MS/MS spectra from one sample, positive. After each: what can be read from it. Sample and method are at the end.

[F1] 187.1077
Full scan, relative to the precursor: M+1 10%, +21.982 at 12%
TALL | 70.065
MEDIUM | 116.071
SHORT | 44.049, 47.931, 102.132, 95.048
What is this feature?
[M+H]+ of C8H14N2O3; a weak lead is Alanyl-proline, CC(N)C(=O)N1CCCC1C(=O)O or something close to it. Likely class: Carboxylic acids and derivatives. (p = 0.62). It comes off at 9.2 min. CE 50.
Fragment ions: 116.071: C5H10NO2+; 70.065: C4H8N+; 44.049: C2H6N+
Structure candidates for C8H14N2O3 [M+H]+, most likely first: Alanyl-proline, CC(N)C(=O)N1CCCC1C(=O)O, p=62%; other, p=38%

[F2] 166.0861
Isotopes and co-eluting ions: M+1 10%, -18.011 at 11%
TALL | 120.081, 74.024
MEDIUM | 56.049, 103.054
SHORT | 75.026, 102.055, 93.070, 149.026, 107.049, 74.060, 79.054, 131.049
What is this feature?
The ion is C9H12NO2+. Likely class: Carboxylic acids and derivatives. A better scan would help confirm this. (p = 0.98). It comes off at 9.1 min. CE 50.
Fragment ions: 120.081: C8H10N+; 103.054: C8H7+; 102.055: C4H8NO2+; 74.024: C2H4NO2+; 56.049: C3H6N+

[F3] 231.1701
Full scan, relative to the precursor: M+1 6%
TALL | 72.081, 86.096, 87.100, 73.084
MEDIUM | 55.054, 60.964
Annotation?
Likely formula C11H22N2O3 ([M+H]+, ion C11H23N2O3+). Likely class: Carboxylic acids and derivatives. (p = 0.99). It comes off at 9.1 min. CE 50.
Fragment ions: 86.096: C5H12N+; 72.081: C4H10N+; 55.054: C4H7+
Structure candidates for C11H22N2O3 [M+H]+, most likely first: Valylleucine, CC(C)CC(NC(=O)C(N)C(C)C)C(=O)O, p=13%; ValylIsoleucine, CCC(C)C(NC(=O)C(N)C(C)C)C(=O)O, p=9%; other, p=78%

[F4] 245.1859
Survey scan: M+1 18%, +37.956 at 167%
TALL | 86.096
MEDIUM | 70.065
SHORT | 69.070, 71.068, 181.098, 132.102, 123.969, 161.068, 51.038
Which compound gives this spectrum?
[M+H]+ of C12H24N2O3; a weak lead is H-Leu-Ile-OH, CCC(C)C(NC(=O)C(N)CC(C)C)C(=O)O or something close to it. Likely class: Carboxylic acids and derivatives. (p = 0.57). It comes off at 9.2 min. CE 50.
Fragment ions: 86.096: C5H12N+; 70.065: C4H8N+; 69.070: C5H9+

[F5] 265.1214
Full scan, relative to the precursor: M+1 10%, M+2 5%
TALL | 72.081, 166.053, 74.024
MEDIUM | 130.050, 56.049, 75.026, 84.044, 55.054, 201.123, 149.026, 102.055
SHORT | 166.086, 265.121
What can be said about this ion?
[M+H]+ of C10H20N2O4S; a weak lead is CC(C)C(N)C(=O)NC(CC[S+](C)[O-])C(=O)O or something close to it. Likely class: Carboxylic acids and derivatives. (p = 0.65). It comes off at 9.2 min. CE 50.
Fragment ions: 265.121: C10H21N2O4S+ precursor; 201.123: C9H17N2O3+; 166.086: C9H12NO2+; 166.053: C5H12NO3S+; 149.026: C5H9O3S+; 130.050: C5H8NO3+; 102.055: C4H8NO2+; 84.044: C4H6NO+; 74.024: C2H4NO2+; 72.081: C4H10N+; 56.049: C3H6N+; 55.054: C4H7+
Structure candidates for C10H20N2O4S [M+H]+, most likely first: CC(C)C(N)C(=O)NC(CC[S+](C)[O-])C(=O)O, p=65%; other, p=35%

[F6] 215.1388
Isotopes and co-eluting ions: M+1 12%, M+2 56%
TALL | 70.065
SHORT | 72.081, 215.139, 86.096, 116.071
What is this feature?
[M+H]+ of C10H18N2O3; probably H-Pro-Val-OH, CC(C)C(NC(=O)C1CCCN1)C(=O)O or a near isomer. Likely class: Carboxylic acids and derivatives. (p = 0.78). It comes off at 9.2 min. CE 50.
Fragment ions: 215.139: C10H19N2O3+ precursor; 70.065: C4H8N+
Structure candidates for C10H18N2O3 [M+H]+, most likely first: H-Pro-Val-OH, CC(C)C(NC(=O)C1CCCN1)C(=O)O, p=78%; other, p=22%

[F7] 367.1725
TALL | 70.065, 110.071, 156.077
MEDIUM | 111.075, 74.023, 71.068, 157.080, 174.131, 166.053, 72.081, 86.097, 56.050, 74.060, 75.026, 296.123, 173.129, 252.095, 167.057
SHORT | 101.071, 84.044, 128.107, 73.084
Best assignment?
Likely formula C14H27N3O6S ([M+H]+, ion C14H28N3O6S+). The selected precursor is its M+1 isotope peak. (p = 0.92) The spectrum may be mixed. It comes off at 9.2 min. CE 50.

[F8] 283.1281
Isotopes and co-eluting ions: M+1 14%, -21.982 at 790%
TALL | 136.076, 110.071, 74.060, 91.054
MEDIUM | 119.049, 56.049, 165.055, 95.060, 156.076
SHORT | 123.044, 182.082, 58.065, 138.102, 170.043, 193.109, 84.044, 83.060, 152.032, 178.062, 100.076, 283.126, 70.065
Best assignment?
[M+H]+ of C13H18N2O5; probably Thr-Tyr, CC(O)C(N)C(=O)NC(Cc1ccc(O)cc1)C(=O)O or a near isomer. Likely class: Carboxylic acids and derivatives. (p = 0.74). It comes off at 9.1 min. CE 50.
Fragment ions: 283.126: C13H19N2O5+ precursor; 182.082: C9H12NO3+; 165.055: C9H9O3+; 136.076: C8H10NO+; 123.044: C7H7O2+; 119.049: C8H7O+; 95.060: C5H7N2+; 91.054: C7H7+; 84.044: C4H6NO+; 83.060: C4H7N2+; 74.060: C3H8NO+; 58.065: C3H8N+; 56.049: C3H6N+
Structure candidates for C13H18N2O5 [M+H]+, most likely first: Thr-Tyr, CC(O)C(N)C(=O)NC(Cc1ccc(O)cc1)C(=O)O, p=74%; other, p=26%

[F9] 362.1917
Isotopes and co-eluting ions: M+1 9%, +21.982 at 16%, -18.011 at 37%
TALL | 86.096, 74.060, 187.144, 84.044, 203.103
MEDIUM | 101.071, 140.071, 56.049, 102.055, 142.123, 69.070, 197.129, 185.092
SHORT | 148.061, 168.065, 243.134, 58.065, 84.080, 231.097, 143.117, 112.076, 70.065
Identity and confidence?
[M+H]+ of C15H27N3O7; a weak lead is Thr-Glu-Ile, CCC(C)C(NC(=O)C(CCC(=O)O)NC(=O)C(N)C(C)O)C(=O)O or something close to it. (p = 0.51). It comes off at 9.2 min. CE 50.
Fragment ions: 243.134: C11H19N2O4+; 231.097: C9H15N2O5+; 203.103: C8H15N2O4+; 197.129: C10H17N2O2+; 187.144: C9H19N2O2+; 185.092: C8H13N2O3+; 168.065: C8H10NO3+; 148.061: C5H10NO4+; 143.117: C7H15N2O+; 142.123: C8H16NO+; 140.071: C7H10NO2+; 112.076: C6H10NO+; 102.055: C4H8NO2+; 101.071: C4H9N2O+; 86.096: C5H12N+; 84.080: C5H10N+; 84.044: C4H6NO+; 74.060: C3H8NO+; 70.065: C4H8N+; 69.070: C5H9+; 58.065: C3H8N+; 56.049: C3H6N+
Structure candidates for C15H27N3O7 [M+H]+, most likely first: Thr-Glu-Ile, CCC(C)C(NC(=O)C(CCC(=O)O)NC(=O)C(N)C(C)O)C(=O)O, p=17%; Thr-Ile-Glu, CCC(C)C(NC(=O)C(N)C(C)O)C(=O)NC(CCC(=O)O)C(=O)O, p=3%; other, p=80%

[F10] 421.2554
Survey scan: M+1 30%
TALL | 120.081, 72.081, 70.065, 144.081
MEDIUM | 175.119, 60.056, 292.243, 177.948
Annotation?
[M+H]+ of C20H32N6O4; a weak lead is Val-Phe-Arg, CC(C)C(N)C(=O)NC(Cc1ccccc1)C(=O)NC(CCCN=C(N)N)C(=O)O or something close to it. Likely class: Polypeptides. (p = 0.66). It comes off at 9.2 min. CE 50.
Fragment ions: 175.119: C6H15N4O2+; 144.081: C10H10N+; 120.081: C8H10N+; 72.081: C4H10N+; 70.065: C4H8N+
Structure candidates for C20H32N6O4 [M+H]+, most likely first: Val-Phe-Arg, CC(C)C(N)C(=O)NC(Cc1ccccc1)C(=O)NC(CCCN=C(N)N)C(=O)O, p=66%; other, p=34%

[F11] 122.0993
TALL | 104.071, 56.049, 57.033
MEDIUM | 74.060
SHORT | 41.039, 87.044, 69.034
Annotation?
No confident formula. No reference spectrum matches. The spectrum may be mixed. It comes off at 9.1 min. CE 50.

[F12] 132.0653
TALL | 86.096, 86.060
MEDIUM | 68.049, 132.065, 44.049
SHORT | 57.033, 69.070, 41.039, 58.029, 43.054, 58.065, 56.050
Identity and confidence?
The ion is C5H10NO3+. The spectrum may be mixed. It comes off at 9.1 min. CE 50.

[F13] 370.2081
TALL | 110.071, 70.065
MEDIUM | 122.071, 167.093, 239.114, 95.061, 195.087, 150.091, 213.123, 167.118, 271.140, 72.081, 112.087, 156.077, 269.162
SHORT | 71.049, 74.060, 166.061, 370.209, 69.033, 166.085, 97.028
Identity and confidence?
[M+H]+ of C16H27N5O5; a weak lead is CCC(C)C(N)C(=O)NC(Cc1cnc[nH]1)C(=O)NC(C(=O)O)C(C)O or something close to it. Likely class: Polypeptides. (p = 0.52). It comes off at 9.1 min. CE 50.
Fragment ions: 370.209: C16H28N5O5+ precursor; 271.140: C11H19N4O4+; 239.114: C10H15N4O3+; 213.123: C10H17N2O3+; 195.087: C8H11N4O2+; 167.118: C9H15N2O+; 167.093: C7H11N4O+; 166.061: C7H8N3O2+; 156.077: C6H10N3O2+; 150.091: C9H12NO+; 122.071: C6H8N3+; 112.087: C5H10N3+; 110.071: C5H8N3+; 97.028: C5H5O2+; 95.061: C5H7N2+; 74.060: C3H8NO+; 72.081: C4H10N+; 71.049: C4H7O+; 70.065: C4H8N+; 69.033: C4H5O+

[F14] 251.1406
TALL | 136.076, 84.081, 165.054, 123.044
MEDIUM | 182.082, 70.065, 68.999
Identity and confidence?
Low-mass fragments fit 136.076 C8H10NO+, 123.044 C7H7O2+, 84.081 C5H10N+, 70.065 C4H8N+. No confident formula. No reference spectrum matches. It comes off at 9.2 min. CE 50.

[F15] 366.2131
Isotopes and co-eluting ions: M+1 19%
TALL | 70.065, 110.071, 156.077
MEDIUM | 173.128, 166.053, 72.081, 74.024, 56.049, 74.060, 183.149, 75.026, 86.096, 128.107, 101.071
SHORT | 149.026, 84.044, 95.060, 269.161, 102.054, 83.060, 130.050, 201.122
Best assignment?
[M+H]+ of C17H27N5O4; a weak lead is CCC(C)C(NC(=O)C1CCCN1)C(=O)NC(Cc1cnc[nH]1)C(=O)O or something close to it. (p = 0.51). It comes off at 9.2 min. CE 50.
Fragment ions: 269.161: C12H21N4O3+; 183.149: C10H19N2O+; 173.128: C8H17N2O2+; 166.053: C11H6N2+•; 156.077: C6H10N3O2+; 128.107: C7H14NO+; 110.071: C5H8N3+; 102.054: C4H8NO2+; 101.071: C4H9N2O+; 95.060: C5H7N2+; 86.096: C5H12N+; 84.044: C4H6NO+; 83.060: C4H7N2+; 74.060: C3H8NO+; 74.024: C2H4NO2+; 72.081: C4H10N+; 70.065: C4H8N+; 56.049: C3H6N+
Structure candidates for C17H27N5O4 [M+H]+, most likely first: CCC(C)C(NC(=O)C1CCCN1)C(=O)NC(Cc1cnc[nH]1)C(=O)O, p=18%; CC(C)CC(NC(=O)C1CCCN1)C(=O)NC(Cc1cnc[nH]1)C(=O)O, p=8%; other, p=74%

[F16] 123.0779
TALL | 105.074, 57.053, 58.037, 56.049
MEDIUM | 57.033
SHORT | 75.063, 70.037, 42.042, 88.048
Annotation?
Low-mass fragments fit 57.033 C3H5O+, 56.049 C3H6N+. No confident formula. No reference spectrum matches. The spectrum may be mixed. It comes off at 9.1 min. CE 50.

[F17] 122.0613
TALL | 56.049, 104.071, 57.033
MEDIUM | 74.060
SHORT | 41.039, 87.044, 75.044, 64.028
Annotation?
Low-mass fragments fit 74.060 C3H8NO+, 56.049 C3H6N+. No confident formula. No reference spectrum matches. The spectrum may be mixed. It comes off at 9.2 min. CE 50.

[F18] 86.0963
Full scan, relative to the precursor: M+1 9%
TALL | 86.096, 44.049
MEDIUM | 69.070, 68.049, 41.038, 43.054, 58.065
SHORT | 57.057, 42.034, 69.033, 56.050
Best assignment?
Likely formula C5H11N ([M+H]+, ion C5H12N+). (p = 0.73). It comes off at 9.2 min. CE 50.
Fragment ions: 86.096: C5H12N+ precursor; 69.070: C5H9+; 58.065: C3H8N+; 44.049: C2H6N+; 43.054: C3H7+; 42.034: C2H4N+; 41.038: C3H5+
Structure candidates for C5H11N [M+H]+, most likely first: pentan-2-imine, CCCC(C)=N, p=13%; 2-methylbutan-1-imine, CCC(C)C=N, p=3%; other, p=84%

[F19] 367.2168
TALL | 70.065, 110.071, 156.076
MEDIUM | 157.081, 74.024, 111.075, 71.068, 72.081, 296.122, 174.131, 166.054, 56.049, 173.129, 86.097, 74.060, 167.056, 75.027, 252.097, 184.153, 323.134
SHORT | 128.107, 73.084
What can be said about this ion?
Likely formula C17H27N5O4 ([M+H]+, ion C17H28N5O4+). The selected precursor is its M+1 isotope peak. (p = 0.90) The spectrum may be mixed. It comes off at 9.1 min. CE 50.

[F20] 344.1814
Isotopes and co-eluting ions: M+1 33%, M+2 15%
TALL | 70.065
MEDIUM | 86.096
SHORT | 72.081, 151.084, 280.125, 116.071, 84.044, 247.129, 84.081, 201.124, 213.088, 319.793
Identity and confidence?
[M+H]+ of C15H25N3O6; probably Pro-Val-Glu, CC(C)C(NC(=O)C1CCCN1)C(=O)NC(CCC(=O)O)C(=O)O or a near isomer. (p = 0.71). It comes off at 9.2 min. CE 50.
Fragment ions: 86.096: C5H12N+; 72.081: C4H10N+; 70.065: C4H8N+
Structure candidates for C15H25N3O6 [M+H]+, most likely first: Pro-Val-Glu, CC(C)C(NC(=O)C1CCCN1)C(=O)NC(CCC(=O)O)C(=O)O, p=71%; other, p=29%

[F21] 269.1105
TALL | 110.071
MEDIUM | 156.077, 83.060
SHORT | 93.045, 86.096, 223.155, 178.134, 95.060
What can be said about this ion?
Low-mass fragments fit 110.071 C5H8N3+, 93.045 C5H5N2+, 83.060 C4H7N2+. No confident formula. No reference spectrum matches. The spectrum may be mixed. It comes off at 9.1 min. CE 50.

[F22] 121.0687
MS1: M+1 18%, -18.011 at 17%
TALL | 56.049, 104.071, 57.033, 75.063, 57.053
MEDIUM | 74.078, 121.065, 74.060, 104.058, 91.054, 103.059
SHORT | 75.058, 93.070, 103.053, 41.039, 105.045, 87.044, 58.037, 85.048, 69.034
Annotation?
The ion is C4H10NO3+. The selected precursor is its M+1 isotope peak. It comes off at 9.2 min. CE 50.

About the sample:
Species: Escherichia coli
Instrument: Thermo Orbitrap Exploris 240
This injection: strain: clinical isolate; time: 0 h; treatment: untreated growth control; material: culture supernatant
Project: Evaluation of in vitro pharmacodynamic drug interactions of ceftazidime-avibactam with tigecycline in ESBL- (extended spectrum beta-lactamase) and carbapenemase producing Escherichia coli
